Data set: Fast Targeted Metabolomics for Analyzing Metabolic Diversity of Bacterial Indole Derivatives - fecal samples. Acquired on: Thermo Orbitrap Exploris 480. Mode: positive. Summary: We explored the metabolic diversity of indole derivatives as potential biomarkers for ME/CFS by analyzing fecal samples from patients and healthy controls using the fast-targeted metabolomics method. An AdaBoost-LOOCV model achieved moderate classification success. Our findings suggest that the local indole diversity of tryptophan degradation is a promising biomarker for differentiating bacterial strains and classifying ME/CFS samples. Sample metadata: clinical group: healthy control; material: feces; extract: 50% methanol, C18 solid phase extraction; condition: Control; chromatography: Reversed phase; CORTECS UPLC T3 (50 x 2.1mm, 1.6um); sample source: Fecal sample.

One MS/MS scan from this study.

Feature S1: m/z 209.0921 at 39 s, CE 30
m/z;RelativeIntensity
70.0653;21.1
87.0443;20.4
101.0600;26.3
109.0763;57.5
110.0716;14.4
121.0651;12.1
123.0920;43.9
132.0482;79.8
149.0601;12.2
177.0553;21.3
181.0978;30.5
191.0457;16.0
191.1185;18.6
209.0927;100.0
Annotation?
Likely formula C10H12N2O3 ([M+H]+, ion C10H13N2O3+).
Fragment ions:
  m/z 209.0927 precursor
  m/z 181.0978 C9H13N2O2+ (loss of CO)
  m/z 149.0601 C9H9O2+ (loss of CH4N2O)
  m/z 123.0920 C7H11N2+ (loss of C3H2O3)
  m/z 121.0651 C8H9O+ (loss of C2H4N2O2)
  m/z 109.0763 C6H9N2+
  m/z 101.0600 C5H9O2+
  m/z 87.0443 C4H7O2+
  m/z 70.0653 C4H8N+
